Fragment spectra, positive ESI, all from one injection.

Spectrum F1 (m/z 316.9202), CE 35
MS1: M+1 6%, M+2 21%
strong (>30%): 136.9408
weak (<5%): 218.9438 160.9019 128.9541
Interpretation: Likely inorganic or metal-containing ion. Confidence 0.80. Observed at 7.2 min.

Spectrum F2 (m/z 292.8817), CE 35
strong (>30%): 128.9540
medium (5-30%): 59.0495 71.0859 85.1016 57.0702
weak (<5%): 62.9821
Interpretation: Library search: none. No formula scored well. The spectrum may be mixed. Observed at 7.2 min.

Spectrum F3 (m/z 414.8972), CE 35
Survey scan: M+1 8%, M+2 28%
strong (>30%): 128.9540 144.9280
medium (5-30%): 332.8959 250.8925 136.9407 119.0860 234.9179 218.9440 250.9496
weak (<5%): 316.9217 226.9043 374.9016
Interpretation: Likely inorganic or metal-containing ion. Confidence 0.80. Observed at 7.2 min.

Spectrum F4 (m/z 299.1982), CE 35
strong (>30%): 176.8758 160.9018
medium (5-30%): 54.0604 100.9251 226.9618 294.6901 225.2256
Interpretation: Best ion formula, uncertain: C15H32KO3+. This ion alone may not settle the call. Much of the strong signal is not assigned to this ion. The spectrum may be mixed. Observed at 7.2 min.

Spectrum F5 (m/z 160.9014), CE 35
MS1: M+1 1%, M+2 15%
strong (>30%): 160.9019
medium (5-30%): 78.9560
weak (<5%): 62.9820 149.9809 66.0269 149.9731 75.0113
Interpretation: Likely inorganic or metal-containing ion. Confidence 0.65. Observed at 7.2 min.

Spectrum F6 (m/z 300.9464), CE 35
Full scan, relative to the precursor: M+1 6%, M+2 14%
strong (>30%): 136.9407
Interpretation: Probably not a sample metabolite as such: salt cluster ion, C6H9O6Na2K2+. Confidence 0.97. Observed at 7.2 min.

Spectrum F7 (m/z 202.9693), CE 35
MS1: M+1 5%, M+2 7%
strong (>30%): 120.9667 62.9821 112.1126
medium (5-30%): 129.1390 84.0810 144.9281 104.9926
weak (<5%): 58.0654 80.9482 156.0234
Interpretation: Probably not a sample metabolite as such: salt cluster ion, C4H6O4Na2K+. Confidence 0.95. Observed at 7.2 min.

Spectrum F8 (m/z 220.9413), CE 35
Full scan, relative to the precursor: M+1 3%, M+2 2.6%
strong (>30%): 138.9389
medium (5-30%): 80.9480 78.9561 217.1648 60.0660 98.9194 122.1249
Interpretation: Likely inorganic or metal-containing ion. Confidence 0.80. Observed at 7.2 min.

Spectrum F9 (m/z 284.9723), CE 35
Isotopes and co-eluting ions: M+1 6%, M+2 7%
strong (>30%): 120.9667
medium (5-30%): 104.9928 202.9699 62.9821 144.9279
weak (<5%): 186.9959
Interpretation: Likely inorganic or metal-containing ion. Confidence 0.80. Observed at 7.2 min.

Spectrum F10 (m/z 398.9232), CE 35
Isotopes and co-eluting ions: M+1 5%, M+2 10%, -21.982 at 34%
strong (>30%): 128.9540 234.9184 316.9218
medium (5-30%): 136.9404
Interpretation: Likely inorganic or metal-containing ion. Confidence 0.80. Observed at 7.2 min.

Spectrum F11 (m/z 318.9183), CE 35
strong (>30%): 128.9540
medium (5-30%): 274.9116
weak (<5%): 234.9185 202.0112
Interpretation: Likely inorganic or metal-containing ion. Confidence 0.80. The spectrum may be mixed. Observed at 7.2 min.

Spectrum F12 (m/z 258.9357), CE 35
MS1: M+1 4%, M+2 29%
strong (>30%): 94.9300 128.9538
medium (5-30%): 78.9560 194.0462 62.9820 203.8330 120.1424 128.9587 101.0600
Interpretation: Likely inorganic or metal-containing ion. Confidence 0.80. Observed at 7.2 min.

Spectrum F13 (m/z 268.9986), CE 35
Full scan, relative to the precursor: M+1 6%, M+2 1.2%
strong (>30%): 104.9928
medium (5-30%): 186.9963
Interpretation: Probably not a sample metabolite as such: salt cluster ion, C6H9O6Na4+. Confidence 0.97. Observed at 7.2 min.

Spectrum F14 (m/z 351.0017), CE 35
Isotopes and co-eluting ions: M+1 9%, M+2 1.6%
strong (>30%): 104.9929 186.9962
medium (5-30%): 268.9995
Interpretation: Probably not a sample metabolite as such: salt cluster ion, C8H12O8Na5+. Confidence 0.97. Observed at 7.2 min.

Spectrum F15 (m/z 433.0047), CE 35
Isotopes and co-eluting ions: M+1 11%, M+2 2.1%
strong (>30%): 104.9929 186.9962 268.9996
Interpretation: Probably not a sample metabolite as such: salt cluster ion, C10H15O10Na6+. Confidence 0.87. Observed at 7.2 min.

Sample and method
Sample origin: Vibrio cholerae
MS platform: Thermo Fusion Orbitrap
This injection: method: hilic pos; strain: N16961 background; material: bacterial cells; sample source: Bacterial origin; factor: mutanat
Dataset: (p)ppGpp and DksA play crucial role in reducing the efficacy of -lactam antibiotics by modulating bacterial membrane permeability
